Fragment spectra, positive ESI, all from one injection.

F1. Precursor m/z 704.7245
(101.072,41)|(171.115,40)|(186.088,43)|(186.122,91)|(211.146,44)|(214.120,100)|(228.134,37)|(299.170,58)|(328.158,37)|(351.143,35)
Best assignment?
By mass alone: 101.072 C4H9N2O+. Formula: undetermined. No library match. Retention 5.3 min.

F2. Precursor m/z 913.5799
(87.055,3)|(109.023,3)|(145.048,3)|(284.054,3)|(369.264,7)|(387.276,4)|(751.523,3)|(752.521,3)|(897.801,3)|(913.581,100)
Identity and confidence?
Precursor loses C6H10O5 to 751.523. By mass alone: 87.055 C3H7N2O+. Formula: undetermined. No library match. Retention 10.1 min.

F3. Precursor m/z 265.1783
(98.979,15)|(107.085,22) = C8H11+|(121.030,45) = C7H5O2+|(135.042,25) = C8H7O2+|(135.081,58) = C9H11O+|(135.120,12)|(139.039,100) = C7H7O3+|(145.102,19) = C11H13+|(195.102,14) = C11H15O3+|(247.179,23)
What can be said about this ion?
Tentative composition C16H25O3+. Retention 6.8 min.
Chance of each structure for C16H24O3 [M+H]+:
- Nonyl 4-hydroxybenzoate, CCCCCCCCCOC(=O)c1ccc(O)cc1 7%
- 6-methyloctyl 4-hydroxybenzoate, CCC(C)CCCCCOC(=O)c1ccc(O)cc1 6%
- not listed 87%

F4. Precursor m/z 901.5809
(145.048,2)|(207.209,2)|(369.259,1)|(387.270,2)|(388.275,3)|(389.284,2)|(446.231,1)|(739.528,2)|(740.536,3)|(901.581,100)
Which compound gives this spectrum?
Precursor loses C6H10O5 to 739.528. Formula: undetermined. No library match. Retention 10.2 min.

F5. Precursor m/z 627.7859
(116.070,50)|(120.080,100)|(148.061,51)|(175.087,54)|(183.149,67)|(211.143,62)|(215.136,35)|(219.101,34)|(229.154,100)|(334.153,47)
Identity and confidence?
By mass alone: 116.070 C5H10NO2+. Formula: undetermined. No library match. Retention 4.2 min.

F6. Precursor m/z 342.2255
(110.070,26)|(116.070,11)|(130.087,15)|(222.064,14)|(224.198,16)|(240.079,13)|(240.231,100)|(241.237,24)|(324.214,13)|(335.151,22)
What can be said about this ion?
Precursor loses H2O to 324.214. By mass alone: 116.070 C5H10NO2+. Formula: undetermined. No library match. Retention 5.2 min.

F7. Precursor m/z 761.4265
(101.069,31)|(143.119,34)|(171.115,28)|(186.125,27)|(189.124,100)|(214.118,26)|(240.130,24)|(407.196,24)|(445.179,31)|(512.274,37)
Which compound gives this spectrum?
By mass alone: 101.069 C4H9N2O+. Formula: undetermined. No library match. Retention 5.8 min.

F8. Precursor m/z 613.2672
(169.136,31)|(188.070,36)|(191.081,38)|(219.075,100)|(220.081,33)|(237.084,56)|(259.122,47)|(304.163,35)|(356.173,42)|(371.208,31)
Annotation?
Formula: undetermined. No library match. Retention 4.8 min.

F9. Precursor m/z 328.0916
(84.080,25)|(111.983,30)|(120.078,16)|(144.044,59) = C9H6NO+|(155.115,15)|(167.060,100) = C11H7N2+|(185.072,70) = C11H9N2O+|(195.056,27) = C12H7N2O+|(213.064,16)|(218.096,16)
What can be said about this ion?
Likely formula C16H13N3O5 ([M+H]+, ion C16H14N3O5+). Class: Carboxylic acids and derivatives. A better scan would help confirm this. Retention 4.5 min.
Chance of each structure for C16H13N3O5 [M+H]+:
- O=C(O)CC(NC(=O)c1nccc2c1[nH]c1ccccc12)C(=O)O (in silico) 13%
- O=C(O)CC(NC(=O)c1cc2c(cn1)[nH]c1ccccc12)C(=O)O (in silico) 6%
- not listed 81%

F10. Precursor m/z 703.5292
(111.116,22) = C8H15+|(127.039,23) = C6H7O3+|(145.049,42) = C6H9O4+|(207.210,30) = C15H27+|(225.221,24) = C15H29O+|(243.228,20)|(299.255,33) = C18H35O3+|(369.260,100)|(370.267,22)|(387.271,40) = C21H39O6+
What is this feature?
Likely formula C39H74O10 ([M+H]+, ion C39H75O10+). Retention 10.0 min.

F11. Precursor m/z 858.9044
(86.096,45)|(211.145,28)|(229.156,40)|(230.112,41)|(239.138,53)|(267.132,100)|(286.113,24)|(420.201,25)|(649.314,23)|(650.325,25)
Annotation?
By mass alone: 86.096 C5H12N+. Often a marker: 86.096 (leucine or isoleucine immonium); isomers are possible. Formula: undetermined. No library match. Retention 4.9 min.

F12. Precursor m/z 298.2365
(168.179,10)|(170.062,14)|(184.206,31) = C12H26N+|(208.206,21) = C14H26N+|(220.205,31) = C15H26N+|(222.218,13)|(250.216,11) = C16H28NO+|(280.227,100) = C17H30NO2+|(281.226,13)|(298.237,36) = C17H32NO3+ (precursor)
What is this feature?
Tentative composition C17H32NO3+. Retention 4.7 min.

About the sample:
Source given for the study: environmental samples
Instrument: maXis
Preparation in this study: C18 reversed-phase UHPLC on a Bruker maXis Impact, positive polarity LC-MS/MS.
Material: bacterial isolate
Setting: cave
Data set: Cave Bacteria Metabolic Profiling
Keywords: Cave Bacteria
